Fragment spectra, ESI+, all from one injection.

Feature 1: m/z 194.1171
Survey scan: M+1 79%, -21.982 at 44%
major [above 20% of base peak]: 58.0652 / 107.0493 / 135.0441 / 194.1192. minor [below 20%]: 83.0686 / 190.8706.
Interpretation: Neutral losses: C3H9N to 135.0441. Small ions: 107.0493 C7H7O+, 58.0652 C3H8N+. No formula scored well. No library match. RT 14.5 min. CE 50.

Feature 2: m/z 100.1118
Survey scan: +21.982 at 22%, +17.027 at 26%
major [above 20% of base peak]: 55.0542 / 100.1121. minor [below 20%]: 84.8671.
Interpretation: Composition C6H14N+; not identified further. This scan alone may not settle the call. Estimated probability 0.98. RT 14.5 min. CE 50.
Fragment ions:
100.1121 = C6H14N+ (precursor)
55.0542 = C4H7+

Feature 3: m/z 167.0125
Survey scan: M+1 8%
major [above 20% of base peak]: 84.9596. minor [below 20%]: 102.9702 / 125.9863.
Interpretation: Reads as calcium adduct ion (CaC5H7N2O2+). This scan alone may not settle the call. Estimated probability 0.74. RT 14.6 min. CE 50.

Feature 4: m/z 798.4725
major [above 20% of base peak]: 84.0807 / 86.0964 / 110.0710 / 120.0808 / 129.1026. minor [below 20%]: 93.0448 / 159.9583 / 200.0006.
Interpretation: Small ions: 129.1026 C6H13N2O+, 120.0808 C8H10N+, 110.0710 C5H8N3+, 93.0448 C5H5N2+, 86.0964 C5H12N+, 84.0807 C5H10N+. Possible markers: 120.0808 (phenylalanine immonium), 110.0710 (histidine immonium), 86.0964 (leucine or isoleucine immonium). No formula scored well. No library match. RT 14.5 min. CE 50.

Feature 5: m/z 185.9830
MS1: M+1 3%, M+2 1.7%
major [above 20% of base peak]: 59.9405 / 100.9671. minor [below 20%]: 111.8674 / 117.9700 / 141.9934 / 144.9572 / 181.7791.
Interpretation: Reads as inorganic or metal-containing ion. Estimated probability 0.80. RT 14.5 min. CE 50.

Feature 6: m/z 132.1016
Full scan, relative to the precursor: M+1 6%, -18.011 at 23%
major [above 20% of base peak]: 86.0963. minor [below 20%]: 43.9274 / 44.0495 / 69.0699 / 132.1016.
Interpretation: [M+H]+ of C6H13NO2; probably Leucine, CC(C)CC(N)C(=O)O or a near isomer. Estimated probability 0.82. RT 14.5 min. CE 50.
Chance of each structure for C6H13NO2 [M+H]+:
Leucine, CC(C)CC(N)C(=O)O, p=0.82
other, p=0.18
Fragment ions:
132.1016 = C6H14NO2+ (precursor)
86.0963 = C5H12N+
69.0699 = C5H9+
44.0495 = C2H6N+

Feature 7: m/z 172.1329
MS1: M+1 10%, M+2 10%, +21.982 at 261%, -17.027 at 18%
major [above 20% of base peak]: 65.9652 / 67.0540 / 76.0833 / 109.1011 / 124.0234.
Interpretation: Composition C9H18NO2+; not identified further. Much of the strong signal is not assigned to this ion. RT 14.5 min. CE 50.

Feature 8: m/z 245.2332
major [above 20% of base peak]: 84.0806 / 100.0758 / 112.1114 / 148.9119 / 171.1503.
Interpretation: C12H29N4O+; most likely C12H28N4O as [M+H]+. No structure assigned. Estimated probability 0.83. RT 14.5 min. CE 50.
Chance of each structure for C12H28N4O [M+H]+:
N1-acetylspermine, CC(=O)NCCCNCCCCNCCCN, p=0.30
CC(=O)NCCCCNCCCNCCCN, p=0.15
NCCCCNCCCNC(=O)CCCCN (in silico), p=0.03
other, p=0.52
Fragment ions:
112.1114 = C7H14N+
100.0758 = C5H10NO+
84.0806 = C5H10N+

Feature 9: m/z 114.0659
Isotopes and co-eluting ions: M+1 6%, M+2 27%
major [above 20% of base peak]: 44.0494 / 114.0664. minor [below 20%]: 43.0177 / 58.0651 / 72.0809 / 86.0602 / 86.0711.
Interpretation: [M+H]+ of C4H7N3O, probably Creatinine, CN1CC(=O)NC1=N. Estimated probability 0.87. RT 14.5 min. CE 50.
Chance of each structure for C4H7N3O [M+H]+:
Creatinine, CN1CC(=O)NC1=N, p=0.87
other, p=0.13
Fragment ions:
114.0664 = C4H8N3O+ (precursor)
86.0711 = C3H8N3+
58.0651 = C3H8N+
44.0494 = C2H6N+
43.0177 = C2H3O+

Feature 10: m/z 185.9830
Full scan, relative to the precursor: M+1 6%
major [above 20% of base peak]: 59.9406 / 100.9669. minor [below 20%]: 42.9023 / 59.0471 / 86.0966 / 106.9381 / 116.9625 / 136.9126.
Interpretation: Reads as inorganic or metal-containing ion. This scan alone may not settle the call. Estimated probability 0.78. RT 14.6 min. CE 50.

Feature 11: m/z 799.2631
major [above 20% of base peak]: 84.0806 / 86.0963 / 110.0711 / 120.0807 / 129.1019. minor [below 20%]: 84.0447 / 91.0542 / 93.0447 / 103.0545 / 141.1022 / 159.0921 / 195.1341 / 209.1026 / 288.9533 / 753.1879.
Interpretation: Small ions: 141.1022 C7H13N2O+, 129.1019 C6H13N2O+, 120.0807 C8H10N+, 110.0711 C5H8N3+, 103.0545 C8H7+, 93.0447 C5H5N2+, 91.0542 C7H7+, 86.0963 C5H12N+, 84.0806 C5H10N+, 84.0447 C4H6NO+. Possible markers: 120.0807 (phenylalanine immonium), 110.0711 (histidine immonium), 86.0963 (leucine or isoleucine immonium). No formula scored well. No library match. The spectrum may be mixed. RT 14.5 min. CE 50.

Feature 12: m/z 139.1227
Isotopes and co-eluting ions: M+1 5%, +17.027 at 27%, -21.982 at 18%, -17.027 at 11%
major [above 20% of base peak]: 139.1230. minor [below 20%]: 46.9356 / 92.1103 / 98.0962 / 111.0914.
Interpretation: Composition C8H15N2+; not identified further. RT 14.5 min. CE 50.

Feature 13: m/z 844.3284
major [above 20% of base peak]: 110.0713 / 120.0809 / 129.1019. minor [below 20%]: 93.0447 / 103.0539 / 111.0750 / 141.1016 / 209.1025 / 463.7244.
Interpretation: Small ions: 129.1019 C6H13N2O+, 120.0809 C8H10N+, 110.0713 C5H8N3+, 103.0539 C8H7+, 93.0447 C5H5N2+. Possible markers: 120.0809 (phenylalanine immonium), 110.0713 (histidine immonium). No formula scored well. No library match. The spectrum may be mixed. RT 14.6 min. CE 50.

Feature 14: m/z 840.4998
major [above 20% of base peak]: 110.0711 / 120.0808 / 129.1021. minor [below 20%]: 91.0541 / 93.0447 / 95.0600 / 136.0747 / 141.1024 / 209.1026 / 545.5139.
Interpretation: Small ions: 141.1024 C7H13N2O+, 129.1021 C6H13N2O+, 120.0808 C8H10N+, 110.0711 C5H8N3+, 95.0600 C5H7N2+, 93.0447 C5H5N2+, 91.0541 C7H7+. Possible markers: 120.0808 (phenylalanine immonium), 110.0711 (histidine immonium). No formula scored well. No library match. The spectrum may be mixed. RT 14.5 min. CE 50.

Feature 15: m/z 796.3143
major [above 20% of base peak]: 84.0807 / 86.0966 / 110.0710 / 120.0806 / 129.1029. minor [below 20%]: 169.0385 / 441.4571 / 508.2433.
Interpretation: Small ions: 120.0806 C8H10N+, 110.0710 C5H8N3+, 86.0966 C5H12N+, 84.0807 C5H10N+. Possible markers: 120.0806 (phenylalanine immonium), 110.0710 (histidine immonium), 86.0966 (leucine or isoleucine immonium). No formula scored well. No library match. The spectrum may be mixed. RT 14.5 min. CE 50.

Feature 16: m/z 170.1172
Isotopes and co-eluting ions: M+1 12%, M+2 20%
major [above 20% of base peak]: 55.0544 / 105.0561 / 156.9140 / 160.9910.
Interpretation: Composition C9H16NO2+; not identified further. RT 14.5 min. CE 50.

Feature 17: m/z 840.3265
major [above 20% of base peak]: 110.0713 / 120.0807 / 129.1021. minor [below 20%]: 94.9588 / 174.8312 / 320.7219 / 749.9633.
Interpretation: Small ions: 129.1021 C6H13N2O+, 120.0807 C8H10N+, 110.0713 C5H8N3+. Possible markers: 120.0807 (phenylalanine immonium), 110.0713 (histidine immonium). No formula scored well. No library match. The spectrum may be mixed. RT 14.5 min. CE 50.

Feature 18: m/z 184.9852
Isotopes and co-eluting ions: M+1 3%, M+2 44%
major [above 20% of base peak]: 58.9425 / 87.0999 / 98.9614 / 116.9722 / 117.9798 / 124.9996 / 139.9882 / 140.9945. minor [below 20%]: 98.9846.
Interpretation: Reads as inorganic or metal-containing ion. This scan alone may not settle the call. Estimated probability 0.78. RT 14.5 min. CE 50.

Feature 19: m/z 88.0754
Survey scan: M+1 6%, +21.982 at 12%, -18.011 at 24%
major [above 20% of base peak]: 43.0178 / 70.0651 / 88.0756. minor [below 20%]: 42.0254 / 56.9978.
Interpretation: C4H10NO+; most likely C4H9NO as [M+H]+. No structure assigned. Estimated probability 0.83. RT 14.5 min. CE 50.
Chance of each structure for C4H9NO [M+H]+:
2-(1-Aziridinyl)ethanol, OCCN1CC1, p=0.32
3-aminobut-3-en-2-ol, C=C(N)C(C)O, p=0.04
(1-methylaziridin-2-yl)methanol, CN1CC1CO, p=0.03
other, p=0.61
Fragment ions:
88.0756 = C4H10NO+ (precursor)
70.0651 = C4H8N+
43.0178 = C2H3O+

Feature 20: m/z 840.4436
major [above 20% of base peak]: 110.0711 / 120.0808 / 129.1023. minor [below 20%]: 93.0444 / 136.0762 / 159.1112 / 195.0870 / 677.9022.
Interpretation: Small ions: 129.1023 C6H13N2O+, 120.0808 C8H10N+, 110.0711 C5H8N3+, 93.0444 C5H5N2+. Possible markers: 120.0808 (phenylalanine immonium), 110.0711 (histidine immonium). No formula scored well. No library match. The spectrum may be mixed. RT 14.5 min. CE 50.

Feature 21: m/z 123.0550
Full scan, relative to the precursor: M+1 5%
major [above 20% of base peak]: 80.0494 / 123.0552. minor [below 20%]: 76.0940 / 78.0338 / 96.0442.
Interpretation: C6H7N2O+; most likely C6H6N2O as [M+H]+. No structure assigned. Estimated probability 0.88. RT 14.5 min. CE 50.
Chance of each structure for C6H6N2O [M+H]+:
Nicotinamide, NC(=O)c1cccnc1, p=0.48
Isonicotinamide, NC(=O)c1ccncc1, p=0.11
other, p=0.41
Fragment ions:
123.0552 = C6H7N2O+ (precursor)
96.0442 = C5H6NO+
80.0494 = C5H6N+
78.0338 = C5H4N+

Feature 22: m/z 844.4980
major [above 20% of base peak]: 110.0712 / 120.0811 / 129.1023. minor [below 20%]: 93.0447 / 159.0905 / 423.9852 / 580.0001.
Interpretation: Tentative composition C46H66N7O8+. This scan alone may not settle the call. Estimated probability 0.68. The spectrum may be mixed. RT 14.5 min. CE 50.
Fragment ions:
129.1023 = C6H13N2O+
120.0811 = C8H10N+
110.0712 = C5H8N3+
93.0447 = C5H5N2+

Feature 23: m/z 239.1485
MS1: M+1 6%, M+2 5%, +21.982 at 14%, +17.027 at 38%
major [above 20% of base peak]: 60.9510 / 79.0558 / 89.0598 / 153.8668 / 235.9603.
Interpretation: C10H23O6+; most likely C10H22O6 as [M+H]+. No structure assigned. RT 14.5 min. CE 50.

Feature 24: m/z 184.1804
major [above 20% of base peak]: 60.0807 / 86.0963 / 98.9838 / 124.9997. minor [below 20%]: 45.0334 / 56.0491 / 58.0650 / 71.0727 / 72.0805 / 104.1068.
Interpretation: Tentative composition C10H22N3+. Estimated probability 0.84. The spectrum may be mixed. RT 14.5 min. CE 50.
Fragment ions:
86.0963 = C5H12N+
72.0805 = C4H10N+
60.0807 = C3H10N+

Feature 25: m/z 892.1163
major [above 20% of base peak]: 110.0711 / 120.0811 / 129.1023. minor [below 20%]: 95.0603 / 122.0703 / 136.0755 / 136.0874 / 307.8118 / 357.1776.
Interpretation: Small ions: 136.0755 C8H10NO+, 129.1023 C6H13N2O+, 120.0811 C8H10N+, 110.0711 C5H8N3+, 95.0603 C5H7N2+. Possible markers: 120.0811 (phenylalanine immonium), 110.0711 (histidine immonium). No formula scored well. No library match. The spectrum may be mixed. RT 14.5 min. CE 50.

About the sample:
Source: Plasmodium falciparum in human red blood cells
Instrument: Thermo Orbitrap Exploris 240
This injection: material: red blood cells; strain: PfD7-GFP; time: 12 h; health: infected; dose: 41 µM; chromatography: HILIC; Atlantis Premier BEH Z-HILIC (100 x 2.1mm, 1.7um)
Study: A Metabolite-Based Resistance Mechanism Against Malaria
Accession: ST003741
